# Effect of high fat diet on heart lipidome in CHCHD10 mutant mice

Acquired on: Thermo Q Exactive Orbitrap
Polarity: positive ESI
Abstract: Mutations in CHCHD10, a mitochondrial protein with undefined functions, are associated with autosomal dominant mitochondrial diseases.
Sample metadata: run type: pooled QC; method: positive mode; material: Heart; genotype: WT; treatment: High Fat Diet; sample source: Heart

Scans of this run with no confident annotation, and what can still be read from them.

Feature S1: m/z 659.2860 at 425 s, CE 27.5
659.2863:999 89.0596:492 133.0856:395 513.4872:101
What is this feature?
Tentatively CC(C)(C)c1ccc(OP2(=O)OCC3(CO2)COP(=O)(Oc2ccc(C(C)(C)C)cc2C(C)(C)C)OC3)c(C(C)(C)C)c1 (C33H50O8P2, [M+Na]+). This ion alone may not settle the call. (p = 0.57)

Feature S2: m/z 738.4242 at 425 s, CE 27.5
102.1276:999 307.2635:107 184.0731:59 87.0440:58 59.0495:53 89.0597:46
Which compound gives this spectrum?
Small ions: 102.1276 C6H16N+, 87.0440 C4H7O2+, 59.0495 C3H7O+. Formula candidates: C35H64NO15+ (82% of fragment height). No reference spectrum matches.

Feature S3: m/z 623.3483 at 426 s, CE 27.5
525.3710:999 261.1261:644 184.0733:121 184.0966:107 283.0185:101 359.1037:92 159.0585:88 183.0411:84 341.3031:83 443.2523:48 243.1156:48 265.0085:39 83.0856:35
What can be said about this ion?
Tentatively CCCCCCCCC=CCCCCCCCC(=O)SCCNC(=O)CCNC(=O)C(O)C(C)(C)COP(=O)(O)O or a related isomer (C29H55N2O8PS, [M+H]+). Class: Carboxylic acids and derivatives. (p = 0.64).
Assigned peaks: 159.0585 C6H11N2OS+ | 183.0411 C5H12O5P+ | 184.0966 C9H14NO3+ | 359.1037 C11H24N2O7PS+ | 525.3710 C29H53N2O4S+ (H3PO4 lost)
Candidates for C29H55N2O8PS [M+H]+, with the chance of each: CCCCCCCCC=CCCCCCCCC(=O)SCCNC(=O)CCNC(=O)C(O)C(C)(C)COP(=O)(O)O 0.64 | something else 0.36
